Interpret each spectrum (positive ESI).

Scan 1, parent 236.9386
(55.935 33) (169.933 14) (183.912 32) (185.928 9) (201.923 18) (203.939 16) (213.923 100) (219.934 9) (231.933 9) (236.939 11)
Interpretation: Likely inorganic or metal-containing ion. Eluted at 728 s.

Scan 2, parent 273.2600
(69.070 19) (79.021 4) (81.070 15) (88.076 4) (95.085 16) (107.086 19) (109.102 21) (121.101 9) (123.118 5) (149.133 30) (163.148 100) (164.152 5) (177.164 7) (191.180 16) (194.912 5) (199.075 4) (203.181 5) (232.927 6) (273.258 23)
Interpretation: By mass alone: 123.118 C9H15+, 81.070 C6H9+, 69.070 C5H9+. Eluted at 718 s.

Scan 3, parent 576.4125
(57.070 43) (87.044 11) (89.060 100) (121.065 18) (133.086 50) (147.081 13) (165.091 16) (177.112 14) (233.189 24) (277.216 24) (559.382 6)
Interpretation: [M+NH4]+ of C30H54O9; best candidate, uncertain: Anapoe-X-114, CC(C)(C)CC(C)(C)c1ccc(OCCOCCOCCOCCOCCOCCOCCOCCO)cc1. Eluted at 710 s.
Peaks: m/z 57.070 C4H9+; m/z 87.044 C4H7O2+; m/z 89.060 C4H9O2+; m/z 121.065 C8H9O+; m/z 133.086 C6H13O3+; m/z 147.081 C10H11O+; m/z 165.091 C10H13O2+; m/z 177.112 C8H17O4+; m/z 233.189 C16H25O+; m/z 277.216 C18H29O2+
Chance of each structure for C30H54O9 [M+NH4]+: Anapoe-X-114, CC(C)(C)CC(C)(C)c1ccc(OCCOCCOCCOCCOCCOCCOCCOCCO)cc1 (0.53); CCCCCCCCc1ccc(OCCOCCOCCOCCOCCOCCOCCOCCO)cc1 (0.11); something else (0.36)

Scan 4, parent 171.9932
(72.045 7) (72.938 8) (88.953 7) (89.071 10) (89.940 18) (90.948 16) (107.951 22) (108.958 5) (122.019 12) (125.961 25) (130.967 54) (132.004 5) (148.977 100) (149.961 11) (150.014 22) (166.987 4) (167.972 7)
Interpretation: Likely inorganic or metal-containing ion. Eluted at 706 s.

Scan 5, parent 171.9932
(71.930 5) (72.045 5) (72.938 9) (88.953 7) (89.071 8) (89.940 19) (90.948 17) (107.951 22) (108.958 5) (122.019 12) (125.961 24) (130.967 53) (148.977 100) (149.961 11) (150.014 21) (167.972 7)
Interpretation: Likely inorganic or metal-containing ion. Eluted at 717 s.

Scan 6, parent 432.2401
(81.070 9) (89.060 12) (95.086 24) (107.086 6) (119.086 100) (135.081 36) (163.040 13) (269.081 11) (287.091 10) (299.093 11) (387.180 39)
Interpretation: By mass alone: 135.081 C9H11O+, 119.086 C9H11+, 107.086 C8H11+, 95.086 C7H11+, 89.060 C4H9O2+, 81.070 C6H9+. Tentative formulas, best first: C24H34NO6+ (87% of fragment height). Eluted at 731 s.

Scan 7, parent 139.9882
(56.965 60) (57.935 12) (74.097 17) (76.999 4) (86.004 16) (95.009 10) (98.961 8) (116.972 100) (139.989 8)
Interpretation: Likely inorganic or metal-containing ion. Eluted at 715 s.

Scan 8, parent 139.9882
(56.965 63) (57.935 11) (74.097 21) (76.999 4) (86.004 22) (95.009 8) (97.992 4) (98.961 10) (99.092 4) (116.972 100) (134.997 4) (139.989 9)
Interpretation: Likely inorganic or metal-containing ion. Eluted at 704 s.

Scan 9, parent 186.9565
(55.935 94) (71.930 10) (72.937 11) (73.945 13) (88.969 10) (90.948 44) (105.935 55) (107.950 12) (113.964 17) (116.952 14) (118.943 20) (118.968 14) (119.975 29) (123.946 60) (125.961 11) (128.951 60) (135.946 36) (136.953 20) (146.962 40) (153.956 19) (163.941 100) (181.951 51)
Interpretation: Likely inorganic or metal-containing ion. Eluted at 714 s.

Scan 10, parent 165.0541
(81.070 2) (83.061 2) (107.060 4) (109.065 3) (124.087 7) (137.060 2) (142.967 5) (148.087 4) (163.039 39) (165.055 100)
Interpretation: Ion formula C9H9O3+; adduct and structure open. Eluted at 737 s.

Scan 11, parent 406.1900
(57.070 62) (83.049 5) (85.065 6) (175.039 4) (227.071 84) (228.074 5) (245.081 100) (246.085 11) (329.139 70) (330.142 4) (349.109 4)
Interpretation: By mass alone: 85.065 C5H9O+, 57.070 C4H9+. Eluted at 707 s.

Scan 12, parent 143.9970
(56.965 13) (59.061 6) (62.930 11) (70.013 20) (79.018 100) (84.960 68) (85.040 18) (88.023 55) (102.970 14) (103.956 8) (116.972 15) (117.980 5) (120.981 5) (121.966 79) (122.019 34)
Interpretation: By mass alone: 79.018 C5H3O+. Eluted at 711 s.

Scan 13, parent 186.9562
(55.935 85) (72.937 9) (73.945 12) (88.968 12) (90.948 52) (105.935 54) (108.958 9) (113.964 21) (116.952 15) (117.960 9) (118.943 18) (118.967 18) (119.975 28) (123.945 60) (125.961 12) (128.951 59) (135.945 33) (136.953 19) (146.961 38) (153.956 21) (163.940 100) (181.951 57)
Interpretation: Likely inorganic or metal-containing ion. Eluted at 726 s.

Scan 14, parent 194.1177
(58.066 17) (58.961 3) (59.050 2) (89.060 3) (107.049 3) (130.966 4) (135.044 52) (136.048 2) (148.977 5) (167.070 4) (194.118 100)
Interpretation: [M]+ of C11H16NO2; best candidate, uncertain: (4-carboxyphenyl)methyl-trimethylazanium, C[N+](C)(C)Cc1ccc(C(=O)O)cc1. Eluted at 737 s.
Peaks: m/z 58.066 C3H8N+; m/z 59.050 C3H7O+; m/z 107.049 C7H7O+; m/z 135.044 C8H7O2+; m/z 194.118 C11H16NO2+ (precursor)
Chance of each structure for C11H16NO2 [M]+: (4-carboxyphenyl)methyl-trimethylazanium, C[N+](C)(C)Cc1ccc(C(=O)O)cc1 (0.55); (3-carboxyphenyl)methyl-trimethylazanium, C[N+](C)(C)Cc1cccc(C(=O)O)c1 (0.06); something else (0.39)

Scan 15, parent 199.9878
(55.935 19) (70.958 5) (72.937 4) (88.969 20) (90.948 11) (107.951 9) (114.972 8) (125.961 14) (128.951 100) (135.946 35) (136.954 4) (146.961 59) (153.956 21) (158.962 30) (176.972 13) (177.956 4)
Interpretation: Likely inorganic or metal-containing ion. Eluted at 735 s.

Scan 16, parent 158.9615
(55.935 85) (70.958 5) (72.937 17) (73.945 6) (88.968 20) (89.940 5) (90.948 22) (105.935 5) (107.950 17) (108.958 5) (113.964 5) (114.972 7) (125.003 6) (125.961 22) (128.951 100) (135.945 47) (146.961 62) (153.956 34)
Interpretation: Likely inorganic or metal-containing ion. Eluted at 736 s.

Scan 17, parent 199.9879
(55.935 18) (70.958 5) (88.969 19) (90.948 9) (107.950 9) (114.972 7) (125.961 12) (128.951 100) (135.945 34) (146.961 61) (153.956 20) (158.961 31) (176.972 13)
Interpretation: Likely inorganic or metal-containing ion. Eluted at 724 s.

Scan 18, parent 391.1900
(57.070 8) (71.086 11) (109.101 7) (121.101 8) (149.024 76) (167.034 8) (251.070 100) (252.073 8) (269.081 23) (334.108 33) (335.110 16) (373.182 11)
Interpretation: Ion formula probably C25H27O4+. Eluted at 706 s.
Peaks: m/z 57.070 C4H9+; m/z 71.086 C5H11+; m/z 109.101 C8H13+; m/z 121.101 C9H13+; m/z 149.024 C8H5O3+; m/z 167.034 C8H7O4+; m/z 251.070 C16H11O3+; m/z 269.081 C16H13O4+

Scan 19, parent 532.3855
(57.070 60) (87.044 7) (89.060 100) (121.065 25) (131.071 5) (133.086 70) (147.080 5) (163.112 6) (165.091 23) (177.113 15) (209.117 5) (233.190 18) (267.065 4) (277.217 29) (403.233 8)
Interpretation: [M+NH4]+ of C28H50O8, probably CC(C)(C)CC(C)(C)c1ccc(OCCOCCOCCOCCOCCOCCOCCO)cc1. Likely class: Benzene and substituted derivatives. Eluted at 711 s.
Peaks: m/z 57.070 C4H9+; m/z 87.044 C4H7O2+; m/z 121.065 C8H9O+; m/z 131.071 C6H11O3+; m/z 147.080 C10H11O+; m/z 163.112 C11H15O+; m/z 165.091 C10H13O2+; m/z 209.117 C12H17O3+; m/z 233.190 C16H25O+; m/z 277.217 C18H29O2+; m/z 403.233 C20H35O8+
Chance of each structure for C28H50O8 [M+NH4]+: CC(C)(C)CC(C)(C)c1ccc(OCCOCCOCCOCCOCCOCCOCCO)cc1 (0.78); something else (0.22)

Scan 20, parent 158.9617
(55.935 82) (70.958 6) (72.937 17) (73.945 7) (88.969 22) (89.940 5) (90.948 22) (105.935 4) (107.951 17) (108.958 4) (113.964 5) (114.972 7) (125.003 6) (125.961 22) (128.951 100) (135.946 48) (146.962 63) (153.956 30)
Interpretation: Likely inorganic or metal-containing ion. Eluted at 712 s.

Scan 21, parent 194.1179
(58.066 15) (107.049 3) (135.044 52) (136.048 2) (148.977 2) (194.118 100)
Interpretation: [M]+ of C11H16NO2; best candidate, uncertain: (4-carboxyphenyl)methyl-trimethylazanium, C[N+](C)(C)Cc1ccc(C(=O)O)cc1. Eluted at 712 s.
Peaks: m/z 58.066 C3H8N+; m/z 107.049 C7H7O+; m/z 135.044 C8H7O2+; m/z 194.118 C11H16NO2+ (precursor)
Chance of each structure for C11H16NO2 [M]+: (4-carboxyphenyl)methyl-trimethylazanium, C[N+](C)(C)Cc1ccc(C(=O)O)cc1 (0.57); (3-carboxyphenyl)methyl-trimethylazanium, C[N+](C)(C)Cc1cccc(C(=O)O)c1 (0.06); something else (0.37)

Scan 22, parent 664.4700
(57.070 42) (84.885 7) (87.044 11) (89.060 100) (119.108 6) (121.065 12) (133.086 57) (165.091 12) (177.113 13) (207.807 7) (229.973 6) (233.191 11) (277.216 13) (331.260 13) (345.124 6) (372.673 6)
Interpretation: By mass alone: 89.060 C4H9O2+, 87.044 C4H7O2+, 57.070 C4H9+. Often a marker: 89.060 (polyethylene glycol unit); isomers are possible. Eluted at 708 s.

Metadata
MS platform: Q-Exactive plus
Preparation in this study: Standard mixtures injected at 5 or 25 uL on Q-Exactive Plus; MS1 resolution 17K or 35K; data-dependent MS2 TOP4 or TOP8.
Run type: standard
Dose: concentration level 1
Material: NIH standard mixture
Method: MS1 resolution 17K, TOP4
Study: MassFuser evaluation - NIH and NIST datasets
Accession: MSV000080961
